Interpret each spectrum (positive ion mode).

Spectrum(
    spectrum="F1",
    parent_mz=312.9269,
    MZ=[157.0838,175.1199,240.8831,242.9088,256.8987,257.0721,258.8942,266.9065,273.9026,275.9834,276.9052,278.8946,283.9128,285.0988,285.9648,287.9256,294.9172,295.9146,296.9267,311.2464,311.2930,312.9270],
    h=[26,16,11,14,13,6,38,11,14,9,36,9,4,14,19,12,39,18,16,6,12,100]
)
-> Losses from the precursor: H2O to 294.9172, 2 H2O to 276.9052, 3 H2O to 258.8942. Retention time: 1.1 min.

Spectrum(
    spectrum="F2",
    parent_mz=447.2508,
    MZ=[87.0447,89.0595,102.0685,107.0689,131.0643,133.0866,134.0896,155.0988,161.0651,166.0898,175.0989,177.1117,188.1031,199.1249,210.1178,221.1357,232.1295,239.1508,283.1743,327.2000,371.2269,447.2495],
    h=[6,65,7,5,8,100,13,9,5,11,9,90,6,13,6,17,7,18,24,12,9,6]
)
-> Unknown. Retention time: 3.7 min.

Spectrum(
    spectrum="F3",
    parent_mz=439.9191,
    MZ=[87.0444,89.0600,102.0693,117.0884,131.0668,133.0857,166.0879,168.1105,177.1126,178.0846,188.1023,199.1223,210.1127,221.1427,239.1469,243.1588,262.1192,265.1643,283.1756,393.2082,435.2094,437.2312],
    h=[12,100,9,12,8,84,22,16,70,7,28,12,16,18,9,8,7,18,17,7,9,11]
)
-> Unknown. Retention time: 3.7 min.

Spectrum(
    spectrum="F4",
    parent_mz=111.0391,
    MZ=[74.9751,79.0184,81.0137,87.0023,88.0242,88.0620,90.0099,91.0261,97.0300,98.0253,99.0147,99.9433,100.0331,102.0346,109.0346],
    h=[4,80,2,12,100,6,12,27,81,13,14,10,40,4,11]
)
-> Not annotated. Retention time: 5.0 min.

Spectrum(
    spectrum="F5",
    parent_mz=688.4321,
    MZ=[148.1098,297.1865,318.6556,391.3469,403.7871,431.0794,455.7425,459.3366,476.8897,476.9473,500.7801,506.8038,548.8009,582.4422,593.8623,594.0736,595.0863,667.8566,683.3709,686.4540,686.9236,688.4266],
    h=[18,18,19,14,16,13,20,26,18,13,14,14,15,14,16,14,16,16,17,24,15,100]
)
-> Unassigned. Retention time: 5.7 min.

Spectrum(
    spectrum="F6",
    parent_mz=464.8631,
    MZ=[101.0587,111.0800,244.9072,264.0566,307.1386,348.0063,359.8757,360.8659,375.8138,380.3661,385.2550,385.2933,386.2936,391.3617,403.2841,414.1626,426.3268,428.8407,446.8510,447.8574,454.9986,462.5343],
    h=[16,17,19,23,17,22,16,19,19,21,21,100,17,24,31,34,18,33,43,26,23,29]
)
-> Losses from the precursor: H2O to 446.8510, 2 H2O to 428.8407. Retention time: 6.2 min.

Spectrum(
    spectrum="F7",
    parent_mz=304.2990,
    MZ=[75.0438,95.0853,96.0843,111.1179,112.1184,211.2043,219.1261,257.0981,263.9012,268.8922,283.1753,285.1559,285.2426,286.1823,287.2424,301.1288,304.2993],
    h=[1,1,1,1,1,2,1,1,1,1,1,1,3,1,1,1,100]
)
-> Not annotated. Retention time: 6.5 min.

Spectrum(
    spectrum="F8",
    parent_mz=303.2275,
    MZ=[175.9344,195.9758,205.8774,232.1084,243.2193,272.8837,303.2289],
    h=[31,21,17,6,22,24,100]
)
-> Tentative composition C18H32NaO2+. Another ion of the same compound would help confirm this. Retention time: 7.3 min.

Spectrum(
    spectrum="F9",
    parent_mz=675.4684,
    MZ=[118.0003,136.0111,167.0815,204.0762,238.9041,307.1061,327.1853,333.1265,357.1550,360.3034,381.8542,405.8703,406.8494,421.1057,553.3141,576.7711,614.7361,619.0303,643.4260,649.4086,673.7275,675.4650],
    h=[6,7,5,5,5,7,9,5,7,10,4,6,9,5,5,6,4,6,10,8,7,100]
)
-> Tentative composition C34H68NaO11+. Another ion of the same compound would help confirm this. Retention time: 7.5 min.

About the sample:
Source: Homo sapiens
Acquired on: maXis
Preparation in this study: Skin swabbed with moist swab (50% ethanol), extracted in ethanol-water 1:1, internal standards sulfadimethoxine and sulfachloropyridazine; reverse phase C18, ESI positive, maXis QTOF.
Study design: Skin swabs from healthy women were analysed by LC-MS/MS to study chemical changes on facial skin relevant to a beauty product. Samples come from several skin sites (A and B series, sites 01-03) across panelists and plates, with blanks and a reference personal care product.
Method: C18 reverse phase, ESI positive, maXis
Extract: ethanol-water 1:1
Material: facial skin swab
Clinical group: healthy
Study: Shiseido skin samples
Repository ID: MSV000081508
